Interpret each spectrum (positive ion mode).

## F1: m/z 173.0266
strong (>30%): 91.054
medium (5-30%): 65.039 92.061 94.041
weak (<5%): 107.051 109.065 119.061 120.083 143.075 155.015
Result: [M+H]+ of C7H8O3S; best candidate, uncertain: p-Toluenesulfonic acid, Cc1ccc(S(=O)(=O)O)cc1. (p = 0.59). Eluted at 0.8 min.
Peaks:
- 65.039 C5H5+
- 91.054 C7H7+
- 107.051 C7H7O+
Chance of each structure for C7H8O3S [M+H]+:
- p-Toluenesulfonic acid, Cc1ccc(S(=O)(=O)O)cc1 59%
- 2-Methylbenzenesulfonic acid, Cc1ccccc1S(=O)(=O)O 18%
- cyclohepta-1,3,6-triene-1-sulfonic acid, O=S(=O)(O)C1=CC=CCC=C1 4%
- not listed 19%

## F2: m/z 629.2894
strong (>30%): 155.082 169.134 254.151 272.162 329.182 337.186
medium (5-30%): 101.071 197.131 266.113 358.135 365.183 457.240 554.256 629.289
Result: Likely formula C25H40N8O11 ([M+H]+, ion C25H41N8O11+). (p = 0.79). Eluted at 0.8 min.
Peaks:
- 101.071 C4H9N2O+
- 169.134 C9H17N2O+
- 254.151 C12H20N3O3+
- 554.256 C23H36N7O9+
- 629.289 C25H41N8O11+ precursor
Chance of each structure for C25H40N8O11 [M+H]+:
- CC(C)C(NC(=O)C1CCCN1C(=O)CNC(=O)C(CCC(N)=O)NC(=O)C(CC(=O)O)NC(=O)CN)C(=O)NCC(=O)O (in silico) 17%
- not listed 83%

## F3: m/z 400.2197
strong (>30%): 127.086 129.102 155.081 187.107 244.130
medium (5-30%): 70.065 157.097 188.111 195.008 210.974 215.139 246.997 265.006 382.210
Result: Likely formula C17H29N5O6 ([M+H]+, ion C17H30N5O6+). (p = 0.85). Eluted at 0.8 min.
Peaks:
- 70.065 C4H8N+
- 127.086 C6H11N2O+
- 129.102 C6H13N2O+
- 157.097 C7H13N2O2+
- 187.107 C8H15N2O3+
- 215.139 C10H19N2O3+
- 244.130 C10H18N3O4+
- 382.210 C17H28N5O5+

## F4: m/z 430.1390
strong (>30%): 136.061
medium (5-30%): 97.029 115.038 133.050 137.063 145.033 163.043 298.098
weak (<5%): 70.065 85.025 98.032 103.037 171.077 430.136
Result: Likely formula C16H23N5O7S ([M+H]+, ion C16H24N5O7S+). Likely class: 5'-deoxyribonucleosides. (p = 0.86). Eluted at 1.3 min.
Peaks:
- 97.029 C5H5O2+
- 115.038 C5H7O3+
- 145.033 C6H9O2S+
- 163.043 C6H11O3S+
- 298.098 C11H16N5O3S+
- 430.136 C16H24N5O7S+ precursor
Chance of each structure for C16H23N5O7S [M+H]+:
- CSCC1OC(n2cnc3c(NC4OC(CO)C(O)C4O)ncnc32)C(O)C1O (in silico) 20%
- not listed 80%

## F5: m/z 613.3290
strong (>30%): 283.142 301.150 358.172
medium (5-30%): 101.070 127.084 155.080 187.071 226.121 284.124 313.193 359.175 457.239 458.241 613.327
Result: Likely formula C26H44N8O9 ([M+H]+, ion C26H45N8O9+). (p = 0.80). Eluted at 1.8 min.
Peaks:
- 101.070 C4H9N2O+
- 613.327 C26H45N8O9+ precursor

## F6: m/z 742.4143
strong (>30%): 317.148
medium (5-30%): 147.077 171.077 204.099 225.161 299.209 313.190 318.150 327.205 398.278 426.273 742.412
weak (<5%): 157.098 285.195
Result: Best ion formula, uncertain: C32H56N9O11+. (p = 0.78). Eluted at 2.9 min.
Peaks:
- 147.077 C5H11N2O3+
- 157.098 C7H13N2O2+
- 171.077 C7H11N2O3+
- 225.161 C12H21N2O2+
- 742.412 C32H56N9O11+ precursor

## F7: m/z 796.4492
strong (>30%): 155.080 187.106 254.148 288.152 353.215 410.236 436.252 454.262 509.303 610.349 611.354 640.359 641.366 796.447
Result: Best ion formula, uncertain: C36H62N9O11+. (p = 0.65). Eluted at 3.1 min.

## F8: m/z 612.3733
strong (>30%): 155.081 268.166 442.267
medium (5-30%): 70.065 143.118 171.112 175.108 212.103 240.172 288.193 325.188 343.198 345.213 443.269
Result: Best ion formula, uncertain: C28H50N7O8+. This ion alone may not settle the call. (p = 0.55). Eluted at 3.3 min.
Peaks:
- 70.065 C4H8N+
- 143.118 C7H15N2O+
- 171.112 C8H15N2O2+
- 175.108 C7H15N2O3+
- 212.103 C9H14N3O3+
- 240.172 C12H22N3O2+
- 268.166 C13H22N3O3+

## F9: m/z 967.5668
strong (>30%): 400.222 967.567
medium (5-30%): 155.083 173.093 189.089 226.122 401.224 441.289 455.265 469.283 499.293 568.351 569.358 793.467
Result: Best ion formula, uncertain: C53H75N8O9+. (p = 0.52). Eluted at 3.7 min.
Peaks:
- 173.093 C7H13N2O3+
- 226.122 C15H16NO+
- 967.567 C53H75N8O9+ precursor

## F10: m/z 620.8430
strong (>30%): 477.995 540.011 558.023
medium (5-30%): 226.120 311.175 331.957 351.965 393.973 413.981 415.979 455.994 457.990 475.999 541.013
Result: Reads as inorganic or metal-containing ion. (p = 0.80). Eluted at 3.8 min.

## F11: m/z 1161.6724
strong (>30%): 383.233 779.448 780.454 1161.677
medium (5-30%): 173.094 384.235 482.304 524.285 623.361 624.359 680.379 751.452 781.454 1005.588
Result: Best ion formula, uncertain: C54H94N10NaO16+. This ion alone may not settle the call. (p = 0.66). Eluted at 3.8 min.

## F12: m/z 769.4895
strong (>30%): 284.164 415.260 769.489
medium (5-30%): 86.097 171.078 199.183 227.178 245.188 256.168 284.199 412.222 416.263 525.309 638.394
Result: Likely formula C36H64N8O10 ([M+H]+, ion C36H65N8O10+). (p = 0.78). Eluted at 3.9 min.
Peaks:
- 86.097 C5H12N+
- 171.078 C7H11N2O3+
- 199.183 C11H23N2O+
- 769.489 C36H65N8O10+ precursor

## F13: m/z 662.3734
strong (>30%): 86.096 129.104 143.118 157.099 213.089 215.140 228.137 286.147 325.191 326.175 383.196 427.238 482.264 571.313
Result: Best ion formula, uncertain: C31H53N5NaO9+. This ion alone may not settle the call. (p = 0.59). Eluted at 3.9 min.
Peaks:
- 86.096 C5H12N+
- 129.104 C6H13N2O+
- 143.118 C7H15N2O+

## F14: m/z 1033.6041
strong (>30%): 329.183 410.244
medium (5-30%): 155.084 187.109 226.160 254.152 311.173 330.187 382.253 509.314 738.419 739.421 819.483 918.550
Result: Best ion formula, uncertain: C52H91N2O14S2+. What was isolated is the M+2 isotope of that ion. (p = 0.53). Eluted at 4.2 min.

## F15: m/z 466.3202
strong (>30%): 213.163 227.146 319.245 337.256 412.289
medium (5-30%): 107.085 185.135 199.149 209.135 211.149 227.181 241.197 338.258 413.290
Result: Likely glycocholic acid, CC(CCC(=O)NCC(=O)O)C1CCC2C3C(O)CC4CC(O)CCC4(C)C3CC(O)C12C (C26H43NO6, [M+H]+). This scan alone may not settle the call. (p = 0.78). Eluted at 4.8 min.
Peaks:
- 107.085 C8H11+
- 199.149 C15H19+
- 209.135 C16H17+
- 211.149 C16H19+
- 213.163 C16H21+
- 227.146 C16H19O+
- 227.181 C17H23+
- 241.197 C18H25+
- 412.289 C26H38NO3+
Chance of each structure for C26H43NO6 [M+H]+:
- glycocholic acid, CC(CCC(=O)NCC(=O)O)C1CCC2C3C(O)CC4CC(O)CCC4(C)C3CC(O)C12C 78%
- not listed 22%

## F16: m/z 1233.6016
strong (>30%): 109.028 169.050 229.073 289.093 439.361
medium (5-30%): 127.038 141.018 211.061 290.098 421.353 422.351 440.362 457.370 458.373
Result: Likely formula C59H92O27 ([M+H]+, ion C59H93O27+). (p = 0.90). Eluted at 4.8 min.
Peaks:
- 109.028 C6H5O2+
- 127.038 C6H7O3+
- 141.018 C6H5O4+
- 169.050 C8H9O4+
- 211.061 C10H11O5+
- 229.073 C10H13O6+
- 289.093 C12H17O8+
- 421.353 C23H49O6+
- 439.361 C30H47O2+
- 457.370 C30H49O3+
Chance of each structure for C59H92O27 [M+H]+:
- CC(=O)OCC1OC(OC2C(O)COC(OC3C(O)C(C)(C)CC4C5=CCC6C7(C)CCC(OC8OC(C(=O)O)C(O)C(O)C8OC8OC(CO)C(O)C(O)C8O)C(C)(CO)C7CCC6(C)C5(C)CCC43C)C2O)C(O)C(OC(C)=O)C1OC(C)=O (in silico) 12%
- CC(=O)OCC1OC(OC2C(O)COC(OC3C(O)C(C)(C)CC4C5=CCC6C7(C)CCC(OC8OC(C(=O)O)C(O)C(O)C8OC8OC(CO)C(O)C(O)C8O)C(C)(CO)C7CCC6(C)C5(C)CCC43C)C2O)C(OC(C)=O)C(OC(C)=O)C1O (in silico) 5%
- not listed 83%

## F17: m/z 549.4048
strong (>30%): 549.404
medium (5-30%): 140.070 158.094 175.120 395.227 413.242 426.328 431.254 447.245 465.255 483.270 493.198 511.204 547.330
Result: Best ion formula, uncertain: C30H53N4O5+. This scan alone may not settle the call. Eluted at 4.8 min.

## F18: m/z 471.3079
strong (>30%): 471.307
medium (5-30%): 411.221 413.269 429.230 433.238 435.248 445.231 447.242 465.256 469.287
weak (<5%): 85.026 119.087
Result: Ion formula C27H44NaO5+; adduct and structure open. This ion alone may not settle the call. Eluted at 5.8 min.

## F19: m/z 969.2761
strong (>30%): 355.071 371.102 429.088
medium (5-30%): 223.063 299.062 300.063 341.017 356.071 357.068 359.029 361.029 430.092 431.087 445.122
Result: Reads as siloxane background ion. (p = 0.95). Eluted at 10.8 min.

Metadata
Sample origin: Acinonyx jubatus
Instrument: maXis
Preparation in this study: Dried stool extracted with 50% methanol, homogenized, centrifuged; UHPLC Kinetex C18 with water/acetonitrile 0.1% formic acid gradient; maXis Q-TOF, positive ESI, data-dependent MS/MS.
Health: unhealthy (liver necrosis syndrome or other condition)
Material: feces
Project: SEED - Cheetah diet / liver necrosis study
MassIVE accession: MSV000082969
